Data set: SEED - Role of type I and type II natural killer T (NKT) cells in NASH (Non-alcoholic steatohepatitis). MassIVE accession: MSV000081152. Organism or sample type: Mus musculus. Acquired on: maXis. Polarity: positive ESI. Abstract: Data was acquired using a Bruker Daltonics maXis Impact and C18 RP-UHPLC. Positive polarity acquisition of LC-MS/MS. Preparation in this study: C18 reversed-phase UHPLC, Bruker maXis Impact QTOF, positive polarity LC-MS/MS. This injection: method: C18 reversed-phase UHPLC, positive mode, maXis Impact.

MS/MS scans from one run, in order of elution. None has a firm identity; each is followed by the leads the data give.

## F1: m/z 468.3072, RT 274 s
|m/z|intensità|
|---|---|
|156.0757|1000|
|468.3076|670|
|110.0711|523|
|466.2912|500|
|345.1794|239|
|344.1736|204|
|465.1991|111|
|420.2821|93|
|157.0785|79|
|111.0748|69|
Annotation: Candidate ion formulas, none certain: C24H42N3O6+, score 0.14.

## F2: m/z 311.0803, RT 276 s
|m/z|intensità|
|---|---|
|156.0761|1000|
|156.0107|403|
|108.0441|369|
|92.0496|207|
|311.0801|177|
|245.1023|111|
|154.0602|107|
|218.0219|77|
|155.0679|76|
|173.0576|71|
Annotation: [M+H]+ of C12H14N4O4S, probably Sulfadimethoxine, COc1cc(NS(=O)(=O)c2ccc(N)cc2)nc(OC)n1. Likely class: Benzene and substituted derivatives. (p = 0.79).
Peak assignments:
  92.0496 C6H6N+ (piece *c1ccc(N)cc1)
  108.0441 C6H6NO+
  154.0602 C6H8N3O2+ (piece *Nc1cc(OC)nc(OC)n1)
  156.0107 C6H6NO2S+ (piece *S(=O)(=O)c1ccc(N)cc1)
  156.0761 C6H10N3O2+ (piece *Nc1cc(OC)nc(OC)n1)
  218.0219 C6H8N3O4S+ (piece *S(=O)(=O)Nc1cc(OC)nc(OC)n1)
  245.1023 C12H13N4O2+ (H2O2S lost)
  311.0801 C12H15N4O4S+ precursor
Possible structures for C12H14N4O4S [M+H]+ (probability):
  Sulfadimethoxine, COc1cc(NS(=O)(=O)c2ccc(N)cc2)nc(OC)n1 (79%)
  sulphamoprine, COc1cc(OC)nc(NS(=O)(=O)c2ccc(N)cc2)n1 (9%)
  Sulfadoxine, COc1ncnc(NS(=O)(=O)c2ccc(N)cc2)c1OC (5%)
  other (7%)

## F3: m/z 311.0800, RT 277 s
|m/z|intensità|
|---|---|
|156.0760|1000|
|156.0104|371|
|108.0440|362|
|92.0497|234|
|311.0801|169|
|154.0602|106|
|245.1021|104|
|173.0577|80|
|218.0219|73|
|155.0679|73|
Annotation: [M+H]+ of C12H14N4O4S, probably Sulfadimethoxine, COc1cc(NS(=O)(=O)c2ccc(N)cc2)nc(OC)n1. Likely class: Benzene and substituted derivatives. (p = 0.79).
Peak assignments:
  92.0497 C6H6N+ (piece *c1ccc(N)cc1)
  108.0440 C6H6NO+
  154.0602 C6H8N3O2+ (piece *Nc1cc(OC)nc(OC)n1)
  156.0104 C6H6NO2S+ (piece *S(=O)(=O)c1ccc(N)cc1)
  156.0760 C6H10N3O2+ (piece *Nc1cc(OC)nc(OC)n1)
  218.0219 C6H8N3O4S+ (piece *S(=O)(=O)Nc1cc(OC)nc(OC)n1)
  245.1021 C12H13N4O2+ (H2O2S lost)
  311.0801 C12H15N4O4S+ precursor
Possible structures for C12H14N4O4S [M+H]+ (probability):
  Sulfadimethoxine, COc1cc(NS(=O)(=O)c2ccc(N)cc2)nc(OC)n1 (79%)
  sulphamoprine, COc1cc(OC)nc(NS(=O)(=O)c2ccc(N)cc2)n1 (9%)
  Sulfadoxine, COc1ncnc(NS(=O)(=O)c2ccc(N)cc2)c1OC (5%)
  other (7%)

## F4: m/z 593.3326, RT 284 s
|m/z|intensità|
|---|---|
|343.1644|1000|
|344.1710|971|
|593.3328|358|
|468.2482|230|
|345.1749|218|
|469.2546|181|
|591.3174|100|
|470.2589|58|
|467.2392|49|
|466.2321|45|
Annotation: Likely formula C33H44N4O6 ([M+H]+, ion C33H45N4O6+). (p = 0.88).
Peak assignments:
  343.1644 C19H23N2O4+
  344.1710 C19H24N2O4+•
  466.2321 C26H32N3O5+
  467.2392 C28H35O6+
  469.2546 C28H37O6+
  593.3328 C33H45N4O6+ precursor
Possible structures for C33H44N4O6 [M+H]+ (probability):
  CCC1=C(C)C(=O)NC1CC1=NC(=Cc2[nH]c(CC3NC(=O)C(CC)C3C)c(C)c2CCC(=O)O)C(CCC(=O)O)=C1C (in silico) (12%)
  CCC=C(C)C(Cc1[nH]c(C=C2N=C(CC3NC(=O)C(C)=C3CC)C(C)=C2CCC(=O)O)c(CCC(=O)O)c1C)NC=O (4%)
  other (84%)

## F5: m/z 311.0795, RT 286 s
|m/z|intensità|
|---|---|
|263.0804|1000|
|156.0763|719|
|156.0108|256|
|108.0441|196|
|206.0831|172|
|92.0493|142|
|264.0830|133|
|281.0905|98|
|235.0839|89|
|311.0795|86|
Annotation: The ion is C12H15N4O4S+. (p = 1.00).
Peak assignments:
  92.0493 C6H6N+
  108.0441 C6H6NO+
  156.0108 C6H6NO2S+
  156.0763 C6H10N3O2+
  311.0795 C12H15N4O4S+ precursor

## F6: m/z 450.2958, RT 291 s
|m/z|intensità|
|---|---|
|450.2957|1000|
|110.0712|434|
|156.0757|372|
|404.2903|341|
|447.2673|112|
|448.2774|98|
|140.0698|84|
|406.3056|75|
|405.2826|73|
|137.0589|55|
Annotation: Likely formula C24H39N3O5 ([M+H]+, ion C24H40N3O5+). (p = 0.79).
Peak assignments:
  110.0712 C5H8N3+
  137.0589 C8H9O2+
  140.0698 C7H10NO2+
  156.0757 C6H10N3O2+
  404.2903 C23H38N3O3+ (CH2O2 lost)
  406.3056 C23H40N3O3+ (CO2 lost)
  450.2957 C24H40N3O5+ precursor

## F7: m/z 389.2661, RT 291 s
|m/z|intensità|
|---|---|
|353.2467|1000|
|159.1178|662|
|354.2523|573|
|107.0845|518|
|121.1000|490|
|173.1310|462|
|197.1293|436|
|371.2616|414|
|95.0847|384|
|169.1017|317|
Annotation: Ion formula probably C24H37O4+. (p = 0.88).
Peak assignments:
  95.0847 C7H11+
  107.0845 C8H11+
  121.1000 C9H13+
  173.1310 C13H17+
  353.2467 C24H33O2+ (2 H2O lost)
  354.2523 C24H34O2+•
Possible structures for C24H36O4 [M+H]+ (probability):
  3,12-Diketocholanic acid, CC(CCC(=O)O)C1CCC2C3CCC4CC(=O)CCC4(C)C3CC(=O)C12C (11%)
  other (89%)

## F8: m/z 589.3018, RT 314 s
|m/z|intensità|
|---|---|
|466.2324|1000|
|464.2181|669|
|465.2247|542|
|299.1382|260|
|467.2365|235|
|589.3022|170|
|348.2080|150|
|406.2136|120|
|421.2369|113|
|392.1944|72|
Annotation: Likely formula C33H40N4O6 ([M+H]+, ion C33H41N4O6+). Likely class: Tetrapyrroles and derivatives. (p = 0.86).
Peak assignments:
  299.1382 C17H19N2O3+
  348.2080 C24H28O2+•
  392.1944 C23H26N3O3+
  406.2136 C29H28NO+
  465.2247 C28H33O6+
  589.3022 C33H41N4O6+ precursor
Possible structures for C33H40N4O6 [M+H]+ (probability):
  CC=C1C(=CC2=NC(=Cc3[nH]c(CC4NC(=O)C(CC)=C4C)c(C)c3CCC(=O)O)C(CCC(=O)O)=C2C)NC(=O)C1C (in silico) (13%)
  other (87%)

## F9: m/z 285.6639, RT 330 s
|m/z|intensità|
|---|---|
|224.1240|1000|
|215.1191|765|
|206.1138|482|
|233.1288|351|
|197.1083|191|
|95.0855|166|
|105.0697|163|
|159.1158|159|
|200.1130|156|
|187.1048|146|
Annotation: No annotation.

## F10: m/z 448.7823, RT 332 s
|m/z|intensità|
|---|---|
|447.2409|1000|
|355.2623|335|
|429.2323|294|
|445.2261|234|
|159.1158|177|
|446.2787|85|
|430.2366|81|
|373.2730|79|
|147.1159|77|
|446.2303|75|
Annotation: Low-mass fragments fit 159.1158 C12H15+, 147.1159 C11H15+.

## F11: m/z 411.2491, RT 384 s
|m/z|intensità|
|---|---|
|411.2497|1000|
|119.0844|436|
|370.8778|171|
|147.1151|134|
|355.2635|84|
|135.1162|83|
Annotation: Likely formula C24H36O4 ([M+Na]+, ion C24H36NaO4+). A better scan would help confirm this. (p = 0.72).
Peak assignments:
  119.0844 C9H11+
  135.1162 C10H15+
  147.1151 C11H15+
  411.2497 C24H36NaO4+ precursor
Possible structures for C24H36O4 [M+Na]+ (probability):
  3,12-Diketocholanic acid, CC(CCC(=O)O)C1CCC2C3CCC4CC(=O)CCC4(C)C3CC(=O)C12C (45%)
  3,7-Diketocholanic acid, CC(CCC(=O)O)C1CCC2C3C(=O)CC4CC(=O)CCC4(C)C3CCC12C (9%)
  3,6-Diketocholanic acid, CC(CCC(=O)O)C1CCC2C3CC(=O)C4CC(=O)CCC4(C)C3CCC12C (7%)
  other (39%)

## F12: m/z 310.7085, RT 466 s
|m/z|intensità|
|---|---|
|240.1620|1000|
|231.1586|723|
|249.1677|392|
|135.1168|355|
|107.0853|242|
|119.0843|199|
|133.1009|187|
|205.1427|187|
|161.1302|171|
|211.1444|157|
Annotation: Low-mass fragments fit 107.0853 C8H11+.

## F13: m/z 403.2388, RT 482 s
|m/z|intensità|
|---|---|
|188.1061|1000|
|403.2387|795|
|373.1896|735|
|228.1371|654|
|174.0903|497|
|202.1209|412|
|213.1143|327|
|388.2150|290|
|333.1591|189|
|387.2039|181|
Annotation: Candidate ion formulas, none certain: C26H31N2O2+, score 0.25.

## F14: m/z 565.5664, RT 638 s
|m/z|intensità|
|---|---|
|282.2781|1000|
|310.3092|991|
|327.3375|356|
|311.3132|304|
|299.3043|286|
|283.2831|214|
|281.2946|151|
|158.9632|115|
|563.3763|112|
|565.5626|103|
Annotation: [M+H]+ of C36H72N2O2; probably N-[2-(hexadecanoylamino)ethyl]octadecanamide, CCCCCCCCCCCCCCCCCC(=O)NCCNC(=O)CCCCCCCCCCCCCCC or a near isomer. Likely class: Fatty Acyls. (p = 0.73).
Peak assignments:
  281.2946 C18H37N2+
  282.2781 C18H36NO+
  299.3043 C18H39N2O+
  310.3092 C20H40NO+
  327.3375 C20H43N2O+
  565.5626 C36H73N2O2+ precursor
Possible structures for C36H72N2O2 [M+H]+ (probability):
  N-[2-(hexadecanoylamino)ethyl]octadecanamide, CCCCCCCCCCCCCCCCCC(=O)NCCNC(=O)CCCCCCCCCCCCCCC (73%)
  other (27%)

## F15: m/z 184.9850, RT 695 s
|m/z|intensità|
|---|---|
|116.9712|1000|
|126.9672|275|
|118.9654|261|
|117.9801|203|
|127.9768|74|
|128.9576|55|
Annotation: Likely inorganic or metal-containing ion. (p = 0.80)

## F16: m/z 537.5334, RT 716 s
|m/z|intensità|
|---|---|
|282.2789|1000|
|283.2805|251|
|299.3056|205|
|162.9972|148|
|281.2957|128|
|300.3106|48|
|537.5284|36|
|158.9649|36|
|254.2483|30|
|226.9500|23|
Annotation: [M+H]+ of C34H68N2O2; a weak lead is N-[2-(hexadecanoylamino)ethyl]hexadecanamide, CCCCCCCCCCCCCCCC(=O)NCCNC(=O)CCCCCCCCCCCCCCC or something close to it. Likely class: Fatty Acyls. (p = 0.67).
Peak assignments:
  281.2957 C18H37N2+
  282.2789 C18H36NO+
  299.3056 C18H39N2O+
  537.5284 C34H69N2O2+ precursor
Possible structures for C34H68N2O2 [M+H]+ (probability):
  N-[2-(hexadecanoylamino)ethyl]hexadecanamide, CCCCCCCCCCCCCCCC(=O)NCCNC(=O)CCCCCCCCCCCCCCC (67%)
  other (33%)

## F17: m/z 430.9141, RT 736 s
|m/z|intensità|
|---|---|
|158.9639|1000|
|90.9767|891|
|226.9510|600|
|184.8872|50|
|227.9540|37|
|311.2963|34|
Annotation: Probably not a sample metabolite as such: salt cluster ion, C6H6O12Na7+. (p = 0.84)
